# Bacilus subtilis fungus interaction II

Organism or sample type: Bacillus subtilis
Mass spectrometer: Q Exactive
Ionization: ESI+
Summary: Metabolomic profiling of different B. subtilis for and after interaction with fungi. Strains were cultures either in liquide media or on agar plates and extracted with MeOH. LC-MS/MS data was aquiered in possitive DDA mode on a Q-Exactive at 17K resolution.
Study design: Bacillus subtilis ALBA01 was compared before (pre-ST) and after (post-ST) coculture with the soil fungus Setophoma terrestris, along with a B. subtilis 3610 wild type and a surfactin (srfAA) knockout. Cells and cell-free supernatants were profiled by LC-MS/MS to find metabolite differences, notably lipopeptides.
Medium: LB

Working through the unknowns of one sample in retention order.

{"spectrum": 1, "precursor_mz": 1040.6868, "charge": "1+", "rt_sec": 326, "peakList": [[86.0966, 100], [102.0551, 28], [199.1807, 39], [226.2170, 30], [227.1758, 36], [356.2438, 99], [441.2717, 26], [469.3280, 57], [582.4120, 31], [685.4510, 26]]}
[M+H]+ of C52H93N7O14; a weak lead is CCCCCCCCCCCC(O)CC(=O)NC(CCC(=O)O)C(=O)NC(CC(C)C)C(=O)NC(CC(C)C)C(=O)NC(C(=O)NC(CC(=O)O)C(=O)NC(CC(C)C)C(=O)NC(CC(C)C)C(=O)O)C(C)C or something close to it. Estimated probability 0.51.
Peaks: 227.1758 C12H23N2O2+; 226.2170 C14H28NO+; 199.1807 C11H23N2O+; 102.0551 C4H8NO2+; 86.0966 C5H12N+
Candidates for C52H93N7O14 [M+H]+, with the chance of each: CC(C)CCCCCCCCC(O)CC(=O)NC(CCC(=O)O)C(=O)NC(CC(C)C)C(=O)NC(CC(C)C)C(=O)NC(C(=O)NC(CC(=O)O)C(=O)NC(CC(C)C)C(=O)NC(CC(C)C)C(=O)O)C(C)C 0.14; Gageostatin A, CCC(C)CCCCCCCC(O)CC(=O)NC(CCC(=O)O)C(=O)NC(CC(C)C)C(=O)NC(CC(C)C)C(=O)NC(C(=O)NC(CC(=O)O)C(=O)NC(CC(C)C)C(=O)NC(CC(C)C)C(=O)O)C(C)C 0.08; CCCCCCCCCCCC(O)CC(=O)NC(CCC(=O)O)C(=O)NC(CC(C)C)C(=O)NC(CC(C)C)C(=O)NC(C(=O)NC(CC(=O)O)C(=O)NC(CC(C)C)C(=O)NC(CC(C)C)C(=O)O)C(C)C 0.07; none of these 0.71

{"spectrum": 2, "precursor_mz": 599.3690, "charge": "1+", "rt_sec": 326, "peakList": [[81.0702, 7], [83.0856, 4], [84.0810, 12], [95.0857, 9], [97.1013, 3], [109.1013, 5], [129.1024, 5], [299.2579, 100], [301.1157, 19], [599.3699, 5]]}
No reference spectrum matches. Formula candidates: C34H51N2O7+ (score 0.35, explains 100%). Fragments with one fitting formula: 129.1024 C6H13N2O+, 109.1013 C8H13+, 95.0857 C7H11+, 84.0810 C5H10N+, 81.0702 C6H9+.

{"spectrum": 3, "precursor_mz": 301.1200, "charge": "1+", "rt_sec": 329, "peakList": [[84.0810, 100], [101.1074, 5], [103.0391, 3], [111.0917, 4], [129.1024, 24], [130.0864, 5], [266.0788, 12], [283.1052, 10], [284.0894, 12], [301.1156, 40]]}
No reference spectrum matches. Formula: undetermined. Fragments with one fitting formula: 130.0864 C6H12NO2+, 129.1024 C6H13N2O+, 101.1074 C5H13N2+, 84.0810 C5H10N+.

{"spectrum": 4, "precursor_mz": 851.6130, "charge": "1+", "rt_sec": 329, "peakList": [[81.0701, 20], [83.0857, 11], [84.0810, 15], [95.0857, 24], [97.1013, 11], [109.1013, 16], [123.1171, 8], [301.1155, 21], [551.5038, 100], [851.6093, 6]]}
[M+H]+ of C44H87N2O11P; a weak lead is CCCCCCCCCCCCCCCCC(=O)OCC(COP(=O)(O)OCC(O)COC(=O)C(N)CCCCN)OC(=O)CCCCCCCCCCCCCC or something close to it. Estimated probability 0.52.
Peaks: 851.6093 C44H88N2O11P+ precursor; 551.5038 C35H67O4+; 123.1171 C9H15+; 109.1013 C8H13+; 97.1013 C7H13+; 95.0857 C7H11+; 84.0810 C5H10N+; 83.0857 C6H11+; 81.0701 C6H9+
Candidates for C44H87N2O11P [M+H]+, with the chance of each: CCC(C)CCCCCCCCCCCCC(=O)OCC(COP(=O)(O)OCC(O)COC(=O)C(N)CCCCN)OC(=O)CCCCCCCCCCC(C)CC 0.29; CCCCCCCCCCCCCCCC(=O)OCC(COP(=O)(O)OCC(O)COC(=O)C(N)CCCCN)OC(=O)CCCCCCCCCCCCCCC 0.17; CCCCCCCCCCCCCCCCC(=O)OCC(COP(=O)(O)OCC(O)COC(=O)C(N)CCCCN)OC(=O)CCCCCCCCCCCCCC 0.13; none of these 0.41

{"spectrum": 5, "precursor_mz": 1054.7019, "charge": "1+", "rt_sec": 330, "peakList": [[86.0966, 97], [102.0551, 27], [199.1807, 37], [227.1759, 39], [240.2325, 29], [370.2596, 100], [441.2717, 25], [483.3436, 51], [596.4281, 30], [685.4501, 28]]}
[M+H]+ of C53H95N7O14; a weak lead is CCC(C)CCCCCCCCC(O)CC(=O)NC(CCC(=O)O)C(=O)NC(CC(C)C)C(=O)NC(CC(C)C)C(=O)NC(C(=O)NC(CC(=O)O)C(=O)NC(CC(C)C)C(=O)NC(CC(C)C)C(=O)O)C(C)C or something close to it. Class: Carboxylic acids and derivatives. Estimated probability 0.52.
Peaks: 240.2325 C15H30NO+; 227.1759 C12H23N2O2+; 199.1807 C11H23N2O+; 102.0551 C4H8NO2+; 86.0966 C5H12N+
Candidates for C53H95N7O14 [M+H]+, with the chance of each: CCC(C)CCCCCCCCC(O)CC(=O)NC(CCC(=O)O)C(=O)NC(CC(C)C)C(=O)NC(CC(C)C)C(=O)NC(C(=O)NC(CC(=O)O)C(=O)NC(CC(C)C)C(=O)NC(CC(C)C)C(=O)O)C(C)C 0.19; CC(C)CCCCCCCCCC(O)CC(=O)NC(CCC(=O)O)C(=O)NC(CC(C)C)C(=O)NC(CC(C)C)C(=O)NC(C(=O)NC(CC(=O)O)C(=O)NC(CC(C)C)C(=O)NC(CC(C)C)C(=O)O)C(C)C 0.12; Gageostatin B, CCC(C)CC(C)CCCCCC(O)CC(=O)NC(CCC(=O)O)C(=O)NC(CC(C)C)C(=O)NC(CC(C)C)C(=O)NC(C(=O)NC(CC(=O)O)C(=O)NC(CC(C)C)C(=O)NC(CC(C)C)C(=O)O)C(C)C 0.05; none of these 0.64

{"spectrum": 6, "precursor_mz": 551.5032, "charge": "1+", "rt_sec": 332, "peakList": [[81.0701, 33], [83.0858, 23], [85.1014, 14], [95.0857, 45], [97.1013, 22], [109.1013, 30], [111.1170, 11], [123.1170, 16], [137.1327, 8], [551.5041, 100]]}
Ion formula probably C35H67O4+. Class: Glycerolipids. Estimated probability 0.70.
Peaks: 551.5041 C35H67O4+ precursor; 137.1327 C10H17+; 123.1170 C9H15+; 111.1170 C8H15+; 109.1013 C8H13+; 97.1013 C7H13+; 95.0857 C7H11+; 85.1014 C6H13+; 83.0858 C6H11+; 81.0701 C6H9+

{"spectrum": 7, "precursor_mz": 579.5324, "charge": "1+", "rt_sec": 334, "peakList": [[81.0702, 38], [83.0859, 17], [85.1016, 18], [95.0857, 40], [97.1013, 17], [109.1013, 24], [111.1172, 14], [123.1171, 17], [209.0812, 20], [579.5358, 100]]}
Ion C37H71O4+, likely [M+H-H2O]+ of C37H72O5; structure open. Class: Glycerolipids. Estimated probability 0.84.
Peaks: 579.5358 C37H71O4+ precursor; 123.1171 C9H15+; 111.1172 C8H15+; 109.1013 C8H13+; 97.1013 C7H13+; 95.0857 C7H11+; 85.1016 C6H13+; 83.0859 C6H11+; 81.0702 C6H9+

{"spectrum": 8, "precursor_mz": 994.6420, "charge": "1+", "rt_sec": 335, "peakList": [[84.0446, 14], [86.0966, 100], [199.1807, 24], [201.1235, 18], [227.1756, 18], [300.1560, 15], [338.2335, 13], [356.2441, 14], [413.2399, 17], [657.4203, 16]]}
Ion C50H88N7O13+, likely [M+H]+ of C50H87N7O13; structure open. Estimated probability 0.95.
Peaks: 227.1756 C12H23N2O2+; 201.1235 C9H17N2O3+; 199.1807 C11H23N2O+; 86.0966 C5H12N+; 84.0446 C4H6NO+
Candidates for C50H87N7O13 [M+H]+, with the chance of each: CC(C)CCCCCCCCC1CC(=O)NC(CCC(=O)O)C(=O)NC(CC(C)C)C(=O)NC(CC(C)C)C(=O)NC(C)C(=O)NC(CC(=O)O)C(=O)NC(CC(C)C)C(=O)NC(CC(C)C)C(=O)O1 (in silico) 0.08; CCCCCCCCCCCC1CC(=O)NC(CCC(=O)O)C(=O)NC(CC(C)C)C(=O)NC(CC(C)C)C(=O)NC(C)C(=O)NC(CC(=O)O)C(=O)NC(CC(C)C)C(=O)NC(CC(C)C)C(=O)O1 (in silico) 0.03; none of these 0.89

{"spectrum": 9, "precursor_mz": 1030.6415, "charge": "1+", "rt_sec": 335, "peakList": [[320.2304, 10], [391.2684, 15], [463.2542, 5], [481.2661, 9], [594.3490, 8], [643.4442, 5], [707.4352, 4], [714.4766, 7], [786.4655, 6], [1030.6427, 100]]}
Ion C51H89N7NaO13+, likely [M+Na]+ of C51H89N7O13; structure open. Estimated probability 0.99.
Candidates for C51H89N7O13 [M+Na]+, with the chance of each: Surfactin A, CC(C)CCCCCCCC1CC(=O)NC(CCC(=O)O)C(=O)NC(CC(C)C)C(=O)NC(CC(C)C)C(=O)NC(C(C)C)C(=O)NC(CC(=O)O)C(=O)NC(CC(C)C)C(=O)NC(CC(C)C)C(=O)O1 0.17; CCC(C)C1NC(=O)C(CC(C)C)NC(=O)C(CC(=O)O)NC(=O)C(C(C)C)NC(=O)C(CC(C)C)NC(=O)C(CC(C)C)NC(=O)C(CCC(=O)O)NC(=O)CC(CCCCCCCC(C)C)OC1=O 0.08; CCC(C)CCCCCCC1CC(=O)NC(CCC(=O)O)C(=O)NC(CC(C)C)C(=O)NC(CC(C)C)C(=O)NC(C(C)C)C(=O)NC(CC(=O)O)C(=O)NC(CC(C)C)C(=O)NC(CC(C)C)C(=O)O1 0.08; CCC(C)CCCCCCC1CC(=O)NC(CCC(=O)O)C(=O)NC(CC(C)C)C(=O)NC(CC(C)C)C(=O)NC(C(C)C)C(=O)NC(CC(=O)O)C(=O)NC(CC(C)C)C(=O)NC(C(C)CC)C(=O)O1 0.06; Gageostatin C, CCC(C)CC(C)CCCC=CC(=O)NC(CCC(=O)O)C(=O)NC(CC(C)C)C(=O)NC(CC(C)C)C(=O)NC(C(=O)NC(CC(=O)O)C(=O)NC(CC(C)C)C(=O)NC(CC(C)C)C(=O)O)C(C)C 0.03; none of these 0.58

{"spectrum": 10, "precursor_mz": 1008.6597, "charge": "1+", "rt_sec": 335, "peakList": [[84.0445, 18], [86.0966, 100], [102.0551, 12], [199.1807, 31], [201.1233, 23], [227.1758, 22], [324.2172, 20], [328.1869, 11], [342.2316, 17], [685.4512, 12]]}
Ion C51H90N7O13+, likely [M+H]+ of C51H89N7O13; structure open. Estimated probability 0.99.
Peaks: 342.2316 C21H30N2O2+•; 328.1869 C15H26N3O5+; 324.2172 C18H30NO4+; 227.1758 C12H23N2O2+; 201.1233 C9H17N2O3+; 199.1807 C11H23N2O+; 102.0551 C4H8NO2+; 86.0966 C5H12N+; 84.0445 C4H6NO+
Candidates for C51H89N7O13 [M+H]+, with the chance of each: Surfactin A, CC(C)CCCCCCCC1CC(=O)NC(CCC(=O)O)C(=O)NC(CC(C)C)C(=O)NC(CC(C)C)C(=O)NC(C(C)C)C(=O)NC(CC(=O)O)C(=O)NC(CC(C)C)C(=O)NC(CC(C)C)C(=O)O1 0.30; CCC(C)CCCCCCC1CC(=O)NC(CCC(=O)O)C(=O)NC(CC(C)C)C(=O)NC(CC(C)C)C(=O)NC(C(C)C)C(=O)NC(CC(=O)O)C(=O)NC(CC(C)C)C(=O)NC(C(C)CC)C(=O)O1 0.16; CCC(C)CCCCCCC1CC(=O)NC(CCC(=O)O)C(=O)NC(CC(C)C)C(=O)NC(CC(C)C)C(=O)NC(C(C)C)C(=O)NC(CC(=O)O)C(=O)NC(CC(C)C)C(=O)NC(CC(C)C)C(=O)O1 0.16; CCC(C)C1NC(=O)C(CC(C)C)NC(=O)C(CC(=O)O)NC(=O)C(C(C)C)NC(=O)C(CC(C)C)NC(=O)C(CC(C)C)NC(=O)C(CCC(=O)O)NC(=O)CC(CCCCCCCC(C)C)OC1=O 0.13; none of these 0.25

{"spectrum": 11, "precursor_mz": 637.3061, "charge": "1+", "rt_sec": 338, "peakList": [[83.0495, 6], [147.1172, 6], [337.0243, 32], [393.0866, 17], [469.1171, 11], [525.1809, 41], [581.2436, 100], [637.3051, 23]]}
[M+H]+ of C33H50O8P2; best candidate, uncertain: CC(C)(C)c1ccc(OP2(=O)OCC3(CO2)COP(=O)(Oc2ccc(C(C)(C)C)cc2C(C)(C)C)OC3)c(C(C)(C)C)c1. This scan alone may not settle the call. Estimated probability 0.60.
Peaks: 637.3051 C33H51O8P2+ precursor; 581.2436 C29H43O8P2+ (loss of C4H8); 525.1809 C25H35O8P2+ (loss of C8H16); 469.1171 C21H27O8P2+ (loss of C12H24); 393.0866 C15H23O8P2+; 337.0243 C11H15O8P2+; 147.1172 C11H15+; 83.0495 C5H7O+
Candidates for C33H50O8P2 [M+H]+, with the chance of each: CC(C)(C)c1ccc(OP2(=O)OCC3(CO2)COP(=O)(Oc2ccc(C(C)(C)C)cc2C(C)(C)C)OC3)c(C(C)(C)C)c1 0.60; none of these 0.40

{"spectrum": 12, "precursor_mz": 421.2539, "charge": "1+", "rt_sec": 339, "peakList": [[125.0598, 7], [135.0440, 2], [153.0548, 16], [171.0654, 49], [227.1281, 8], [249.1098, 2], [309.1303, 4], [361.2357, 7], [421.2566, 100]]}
Ion C22H38NaO6+, likely [M+Na]+ of C22H38O6; structure open. Estimated probability 0.77.
Peaks: 421.2566 C22H38NaO6+ precursor; 361.2357 C20H34NaO4+ (loss of C2H4O2); 309.1303 C14H22NaO6+ (loss of C8H16); 249.1098 C12H18NaO4+ (loss of C10H20O2); 227.1281 C12H19O4+ (loss of C10H19NaO2); 171.0654 C8H11O4+; 153.0548 C8H9O3+; 135.0440 C8H7O2+; 125.0598 C7H9O2+

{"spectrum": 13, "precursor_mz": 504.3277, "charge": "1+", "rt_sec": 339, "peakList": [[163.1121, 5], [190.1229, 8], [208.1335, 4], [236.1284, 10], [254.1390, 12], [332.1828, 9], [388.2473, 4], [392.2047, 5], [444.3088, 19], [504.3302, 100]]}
Ion formula probably C27H47NNaO6+. Estimated probability 0.61.
Peaks: 504.3302 C27H47NNaO6+ precursor; 444.3088 C25H43NNaO4+ (loss of C2H4O2); 392.2047 C19H31NNaO6+ (loss of C8H16); 388.2473 C21H35NNaO4+ (loss of C6H12O2); 332.1828 C17H27NNaO4+ (loss of C10H20O2); 254.1390 C13H20NO4+; 236.1284 C13H18NO3+; 208.1335 C12H18NO2+; 190.1229 C12H16NO+; 163.1121 C11H15O+

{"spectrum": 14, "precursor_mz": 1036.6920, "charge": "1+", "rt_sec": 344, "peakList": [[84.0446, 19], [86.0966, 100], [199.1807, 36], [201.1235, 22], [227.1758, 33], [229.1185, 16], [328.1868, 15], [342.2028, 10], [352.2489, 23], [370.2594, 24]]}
Ion C53H94N7O13+, likely [M+H]+ of C53H93N7O13; structure open. Class: Peptidomimetics. Estimated probability 1.00.
Peaks: 328.1868 C15H26N3O5+; 229.1185 C10H17N2O4+; 227.1758 C12H23N2O2+; 201.1235 C9H17N2O3+; 199.1807 C11H23N2O+; 86.0966 C5H12N+; 84.0446 C4H6NO+
Candidates for C53H93N7O13 [M+H]+, with the chance of each: Surfactin C, CC(C)CCCCCCCCCC1CC(O)=NC(CCC(=O)O)C(O)=NC(CC(C)C)C(O)=NC(CC(C)C)C(O)=NC(C(C)C)C(O)=NC(CC(=O)O)C(O)=NC(CC(C)C)C(O)=NC(CC(C)C)C(=O)O1 0.30; CCCCCCCCCCCCC1CC(=O)NC(CCC(=O)O)C(=O)NC(CC(C)C)C(=O)NC(CC(C)C)C(=O)NC(C(C)C)C(=O)NC(CC(=O)O)C(=O)NC(CC(C)C)C(=O)NC(CC(C)C)C(=O)O1 0.15; CC(C)CCCCCCCCCCC1OC(=O)C(CC(C)C)NC(=O)C(CC(C)C)NC(=O)C(CC(=O)O)NC(=O)C(C(C)C)NC(=O)C(CC(C)C)NC(=O)C(CC(C)C)NC(=O)C(CCC(=O)O)NC1=O 0.07; CCC(C)CCCCCCCCC1CC(O)=NC(CCC(=O)O)C(O)=NC(CC(C)C)C(O)=NC(CC(C)C)C(O)=NC(C(C)C)C(O)=NC(CC(=O)O)C(O)=NC(CC(C)C)C(O)=NC(CC(C)C)C(=O)O1 0.06; CCC(C)CCCCCCCCC1CC(=O)NC(CCC(=O)O)C(=O)NC(CC(C)C)C(=O)NC(CC(C)C)C(=O)NC(C(C)C)C(=O)NC(CC(=O)O)C(=O)NC(CC(C)C)C(=O)NC(C(C)CC)C(=O)O1 0.05; none of these 0.37

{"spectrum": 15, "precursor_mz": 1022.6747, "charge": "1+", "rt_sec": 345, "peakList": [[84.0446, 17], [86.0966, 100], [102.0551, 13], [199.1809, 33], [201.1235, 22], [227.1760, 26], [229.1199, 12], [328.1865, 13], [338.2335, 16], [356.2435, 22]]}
Ion C52H92N7O13+, likely [M+H]+ of C52H91N7O13; structure open. Estimated probability 1.00.
Peaks: 328.1865 C15H26N3O5+; 229.1199 C11H13N6+; 227.1760 C12H23N2O2+; 201.1235 C9H17N2O3+; 199.1809 C11H23N2O+; 102.0551 C4H8NO2+; 86.0966 C5H12N+; 84.0446 C4H6NO+
Candidates for C52H91N7O13 [M+H]+, with the chance of each: Surfactin B, CC(C)CCCCCCCCC1CC(=O)NC(CCC(=O)O)C(=O)NC(CC(C)C)C(=O)NC(CC(C)C)C(=O)NC(C(C)C)C(=O)NC(CC(=O)O)C(=O)NC(CC(C)C)C(=O)NC(CC(C)C)C(=O)O1 0.30; CCC(C)CCCCCCCC1CC(=O)NC(CCC(=O)O)C(=O)NC(CC(C)C)C(=O)NC(CC(C)C)C(=O)NC(C(C)C)C(=O)NC(CC(=O)O)C(=O)NC(CC(C)C)C(=O)NC(CC(C)C)C(=O)O1 0.17; CCC(C)C1NC(=O)C(CC(C)C)NC(=O)C(CC(=O)O)NC(=O)C(C(C)C)NC(=O)C(CC(C)C)NC(=O)C(CC(C)C)NC(=O)C(CCC(=O)O)NC(=O)CC(CCCCCCCCC(C)C)OC1=O 0.16; Surfactin, CCCCCCCCCCCC1CC(=O)NC(CCC(=O)O)C(=O)NC(CC(C)C)C(=O)NC(CC(C)C)C(=O)NC(C(C)C)C(=O)NC(CC(=O)O)C(=O)NC(CC(C)C)C(=O)NC(CC(C)C)C(=O)O1 0.09; none of these 0.28

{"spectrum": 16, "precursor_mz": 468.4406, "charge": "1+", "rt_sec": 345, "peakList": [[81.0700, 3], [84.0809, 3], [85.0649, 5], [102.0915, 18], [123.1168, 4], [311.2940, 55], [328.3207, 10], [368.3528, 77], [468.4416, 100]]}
Likely CCCCCCCCCCCCCCCCCC(=O)OCCN1C(C)(C)CC(O)CC1(C)C or a close isomer (C29H57NO3, [M+H]+). Class: Fatty Acyls. Estimated probability 0.71.
Peaks: 468.4416 C29H58NO3+ precursor; 368.3528 C23H46NO2+ (loss of C6H12O); 328.3207 C20H42NO2+ (loss of C9H16O); 311.2940 C20H39O2+ (loss of C9H19NO); 123.1168 C9H15+; 102.0915 C5H12NO+; 85.0649 C5H9O+; 84.0809 C5H10N+
Candidates for C29H57NO3 [M+H]+, with the chance of each: CCCCCCCCCCCCCCCCCC(=O)OCCN1C(C)(C)CC(O)CC1(C)C 0.71; none of these 0.29

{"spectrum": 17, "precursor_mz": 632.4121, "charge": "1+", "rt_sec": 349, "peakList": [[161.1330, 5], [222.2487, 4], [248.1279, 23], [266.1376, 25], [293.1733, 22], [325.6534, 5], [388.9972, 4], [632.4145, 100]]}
Ion formula probably C34H59NNaO8+. This scan alone may not settle the call. Estimated probability 0.57.
Peaks: 632.4145 C34H59NNaO8+ precursor; 293.1733 C15H26NaO4+; 266.1376 C12H21NNaO4+; 248.1279 C14H18NO3+; 161.1330 C12H17+

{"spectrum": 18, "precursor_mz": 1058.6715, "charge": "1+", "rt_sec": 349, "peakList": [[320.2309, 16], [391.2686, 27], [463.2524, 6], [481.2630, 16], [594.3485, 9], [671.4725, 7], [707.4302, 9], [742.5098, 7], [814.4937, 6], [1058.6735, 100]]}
Ion C53H93N7NaO13+, likely [M+Na]+ of C53H93N7O13; structure open. Class: Peptidomimetics. Estimated probability 0.99.
Candidates for C53H93N7O13 [M+Na]+, with the chance of each: Surfactin C, CC(C)CCCCCCCCCC1CC(O)=NC(CCC(=O)O)C(O)=NC(CC(C)C)C(O)=NC(CC(C)C)C(O)=NC(C(C)C)C(O)=NC(CC(=O)O)C(O)=NC(CC(C)C)C(O)=NC(CC(C)C)C(=O)O1 0.30; CC(C)CCCCCCCCCCC1OC(=O)C(CC(C)C)NC(=O)C(CC(C)C)NC(=O)C(CC(=O)O)NC(=O)C(C(C)C)NC(=O)C(CC(C)C)NC(=O)C(CC(C)C)NC(=O)C(CCC(=O)O)NC1=O 0.10; CCCCCCCCCCCCC1CC(=O)NC(CCC(=O)O)C(=O)NC(CC(C)C)C(=O)NC(CC(C)C)C(=O)NC(C(C)C)C(=O)NC(CC(=O)O)C(=O)NC(CC(C)C)C(=O)NC(CC(C)C)C(=O)O1 0.10; CCC(C)CCCCCCCCC1CC(O)=NC(CCC(=O)O)C(O)=NC(CC(C)C)C(O)=NC(CC(C)C)C(O)=NC(C(C)C)C(O)=NC(CC(=O)O)C(O)=NC(CC(C)C)C(O)=NC(CC(C)C)C(=O)O1 0.06; CCC(C)CCCCCCCCC1CC(=O)NC(CCC(=O)O)C(=O)NC(CC(C)C)C(=O)NC(CC(C)C)C(=O)NC(C(C)C)C(=O)NC(CC(=O)O)C(=O)NC(CC(C)C)C(=O)NC(C(C)CC)C(=O)O1 0.06; none of these 0.38

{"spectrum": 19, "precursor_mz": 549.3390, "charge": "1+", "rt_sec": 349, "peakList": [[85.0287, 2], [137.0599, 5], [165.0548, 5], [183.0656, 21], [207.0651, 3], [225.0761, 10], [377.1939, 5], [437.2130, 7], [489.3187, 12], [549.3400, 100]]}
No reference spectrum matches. Formula candidates: C27H53N2O5S2+ (score 0.14, explains 92%). Neutral losses: C2H4O2 to 489.3187. Fragments with one fitting formula: 85.0287 C4H5O2+.

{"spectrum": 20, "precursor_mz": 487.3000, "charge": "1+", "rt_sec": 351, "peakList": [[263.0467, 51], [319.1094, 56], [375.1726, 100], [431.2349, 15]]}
[M+H]+ of C29H43O4P; best candidate, uncertain: CC(C)(C)c1cc2c(c(C(C)(C)C)c1)OP(=O)(O)Oc1c(cc(C(C)(C)C)cc1C(C)(C)C)C2. Estimated probability 0.54.
Peaks: 431.2349 C25H36O4P+ (loss of C4H8); 375.1726 C21H28O4P+ (loss of C8H16); 319.1094 C17H20O4P+ (loss of C12H24); 263.0467 C13H12O4P+
Candidates for C29H43O4P [M+H]+, with the chance of each: CC(C)(C)c1cc2c(c(C(C)(C)C)c1)OP(=O)(O)Oc1c(cc(C(C)(C)C)cc1C(C)(C)C)C2 0.54; CC(C)(C)c1ccc2c(C(C)(C)C)c1Cc1c(C(C)(C)C)ccc(c1C(C)(C)C)OP(=O)(O)O2 0.04; COP1(=O)Oc2c(cc(C(C)(C)C)cc2C(C)(C)C)-c2cc(C(C)(C)C)cc(C(C)(C)C)c2O1 0.04; CC(C)(C)c1cc2c(c(C(C)(C)C)c1)Cc1c(cc(C(C)(C)C)cc1C(C)(C)C)OP(=O)(O)O2 0.04; none of these 0.34

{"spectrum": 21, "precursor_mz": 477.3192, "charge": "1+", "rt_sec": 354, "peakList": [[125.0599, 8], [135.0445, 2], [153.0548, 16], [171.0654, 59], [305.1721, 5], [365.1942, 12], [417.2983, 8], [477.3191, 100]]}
Ion C26H46NaO6+, likely [M+Na]+ of C26H46O6; structure open. Estimated probability 0.89.
Peaks: 477.3191 C26H46NaO6+ precursor; 417.2983 C24H42NaO4+ (loss of C2H4O2); 365.1942 C18H30NaO6+ (loss of C8H16); 305.1721 C16H26NaO4+ (loss of C10H20O2); 171.0654 C8H11O4+; 153.0548 C8H9O3+; 135.0445 C8H7O2+; 125.0599 C7H9O2+
Candidates for C26H46O6 [M+Na]+, with the chance of each: CCCCC(CC)COC(=O)C1CCC(OC(C)=O)CC1C(=O)OCC(CC)CCCC (in silico) 0.06; CCCCC(CC)COC(=O)C1CC(OC(C)=O)CC(C(=O)OCC(CC)CCCC)C1 (in silico) 0.04; none of these 0.90

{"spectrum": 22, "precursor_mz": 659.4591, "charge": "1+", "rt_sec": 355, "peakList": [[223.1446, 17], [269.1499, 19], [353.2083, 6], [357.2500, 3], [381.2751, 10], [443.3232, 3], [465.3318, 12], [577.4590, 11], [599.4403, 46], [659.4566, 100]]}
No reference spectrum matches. Formula: undetermined. Neutral losses: C2H4O2 to 599.4403.

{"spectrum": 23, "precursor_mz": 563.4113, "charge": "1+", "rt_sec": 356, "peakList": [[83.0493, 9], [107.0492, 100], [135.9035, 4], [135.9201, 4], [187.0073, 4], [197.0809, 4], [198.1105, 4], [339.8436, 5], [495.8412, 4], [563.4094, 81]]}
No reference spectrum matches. Formula: undetermined. Fragments with one fitting formula: 107.0492 C7H7O+, 83.0493 C5H7O+.

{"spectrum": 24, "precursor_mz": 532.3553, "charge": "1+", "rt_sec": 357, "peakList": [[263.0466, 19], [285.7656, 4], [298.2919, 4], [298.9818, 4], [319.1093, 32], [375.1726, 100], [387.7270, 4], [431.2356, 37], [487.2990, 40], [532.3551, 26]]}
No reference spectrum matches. Formula candidates: C31H51NO4P+ (score 0.32, explains 81%). Neutral losses: C2H7N to 487.2990.

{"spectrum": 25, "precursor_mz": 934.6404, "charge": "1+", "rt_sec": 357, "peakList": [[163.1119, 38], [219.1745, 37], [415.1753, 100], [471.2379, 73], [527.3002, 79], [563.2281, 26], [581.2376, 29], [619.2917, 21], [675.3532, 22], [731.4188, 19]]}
Likely CC(C)(C)c1cc(CCC(=O)OCC(CO)(COC(=O)CCc2cc(C(C)(C)C)c(O)c(C(C)(C)C)c2)COC(=O)CCc2cc(C(C)(C)C)c(O)c(C(C)(C)C)c2)cc(C(C)(C)C)c1O (C56H84O10, [M+NH4]+). Estimated probability 0.75.
Peaks: 581.2376 C32H37O10+; 527.3002 C31H43O7+; 471.2379 C27H35O7+; 415.1753 C23H27O7+; 219.1745 C15H23O+ (*Cc1cc(C(C)(C)C)c(O)c(C(C)(C)C)c1); 163.1119 C11H15O+
Candidates for C56H84O10 [M+NH4]+, with the chance of each: CC(C)(C)c1cc(CCC(=O)OCC(CO)(COC(=O)CCc2cc(C(C)(C)C)c(O)c(C(C)(C)C)c2)COC(=O)CCc2cc(C(C)(C)C)c(O)c(C(C)(C)C)c2)cc(C(C)(C)C)c1O 0.75; none of these 0.25

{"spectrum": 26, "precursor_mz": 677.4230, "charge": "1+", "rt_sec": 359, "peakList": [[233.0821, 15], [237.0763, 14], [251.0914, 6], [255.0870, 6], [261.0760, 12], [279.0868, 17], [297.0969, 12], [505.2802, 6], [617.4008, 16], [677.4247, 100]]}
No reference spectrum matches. Formula candidates: C36H62NaO10+ (score 0.19, explains 91%). Neutral losses: C2H4O2 to 617.4008.

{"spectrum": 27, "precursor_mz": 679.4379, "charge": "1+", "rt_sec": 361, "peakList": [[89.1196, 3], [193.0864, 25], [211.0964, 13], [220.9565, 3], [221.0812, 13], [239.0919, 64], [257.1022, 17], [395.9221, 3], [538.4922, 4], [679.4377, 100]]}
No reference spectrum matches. Formula candidates: C36H64NaO10+ (score 0.09, explains 82%).

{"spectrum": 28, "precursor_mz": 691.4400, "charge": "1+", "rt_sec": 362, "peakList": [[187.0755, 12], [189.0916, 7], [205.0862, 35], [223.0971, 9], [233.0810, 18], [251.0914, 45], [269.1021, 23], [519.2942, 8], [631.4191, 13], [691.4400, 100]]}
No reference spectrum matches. Formula candidates: C39H63O10+ (score 0.21, explains 100%). Neutral losses: C2H4O2 to 631.4191.

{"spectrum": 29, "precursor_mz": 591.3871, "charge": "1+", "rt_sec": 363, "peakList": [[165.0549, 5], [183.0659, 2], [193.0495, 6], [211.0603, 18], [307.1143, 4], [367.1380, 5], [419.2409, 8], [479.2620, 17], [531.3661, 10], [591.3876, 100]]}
Ion C32H56NaO8+, likely [M+Na]+ of C32H56O8; structure open. Class: Carboxylic acids and derivatives. Estimated probability 0.86.
Peaks: 591.3876 C32H56NaO8+ precursor; 531.3661 C30H52NaO6+ (loss of C2H4O2); 479.2620 C24H40NaO8+ (loss of C8H16); 419.2409 C22H36NaO6+ (loss of C10H20O2); 367.1380 C16H24NaO8+; 307.1143 C14H20NaO6+; 211.0603 C10H11O5+; 193.0495 C10H9O4+; 183.0659 C9H11O4+; 165.0549 C9H9O3+

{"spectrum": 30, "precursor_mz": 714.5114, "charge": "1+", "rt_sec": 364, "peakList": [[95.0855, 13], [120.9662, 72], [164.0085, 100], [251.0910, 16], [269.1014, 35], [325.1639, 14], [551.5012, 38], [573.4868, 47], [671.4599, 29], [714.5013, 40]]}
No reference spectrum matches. Formula: undetermined. Fragments with one fitting formula: 95.0855 C7H11+.

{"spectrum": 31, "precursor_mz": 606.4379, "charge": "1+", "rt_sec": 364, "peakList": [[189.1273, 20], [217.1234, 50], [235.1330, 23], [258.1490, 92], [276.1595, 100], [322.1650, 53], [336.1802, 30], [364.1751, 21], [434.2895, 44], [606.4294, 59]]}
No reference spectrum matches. Formula candidates: C35H60NO7+ (score 0.53, explains 89%). If C35H60NO7+: main product ions: 434.2895 C25H40NO5+, 364.1751 C19H26NO6+, 336.1802 C18H26NO5+, 322.1650 C17H24NO5+, 276.1595 C16H22NO3+, 258.1490 C16H20NO2+, 235.1330 C14H19O3+, 217.1234 C14H17O2+, 189.1273 C13H17O+.

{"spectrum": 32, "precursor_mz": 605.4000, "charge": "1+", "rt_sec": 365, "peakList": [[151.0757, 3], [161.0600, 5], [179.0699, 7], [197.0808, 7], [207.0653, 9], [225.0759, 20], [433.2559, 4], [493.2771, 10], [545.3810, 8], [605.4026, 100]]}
Ion formula probably C33H58NaO8+. Estimated probability 0.67.
Peaks: 605.4026 C33H58NaO8+ precursor; 545.3810 C31H54NaO6+ (loss of C2H4O2); 493.2771 C25H42NaO8+ (loss of C8H16); 433.2559 C23H38NaO6+ (loss of C10H20O2); 225.0759 C11H13O5+; 207.0653 C11H11O4+; 197.0808 C10H13O4+; 179.0699 C10H11O3+; 161.0600 C10H9O2+; 151.0757 C9H11O2+

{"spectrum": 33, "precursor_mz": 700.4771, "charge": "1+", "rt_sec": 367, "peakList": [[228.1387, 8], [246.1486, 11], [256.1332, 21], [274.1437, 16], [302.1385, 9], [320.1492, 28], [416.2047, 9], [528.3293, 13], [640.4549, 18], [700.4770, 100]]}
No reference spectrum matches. Formula candidates: C34H71NO11P+ (score 0.23, explains 98%). Neutral losses: C2H4O2 to 640.4549.

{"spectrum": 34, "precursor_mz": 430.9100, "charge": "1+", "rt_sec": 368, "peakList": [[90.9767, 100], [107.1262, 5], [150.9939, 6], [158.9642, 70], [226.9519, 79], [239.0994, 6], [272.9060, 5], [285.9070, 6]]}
Reads as inorganic or metal-containing ion. Estimated probability 0.80.
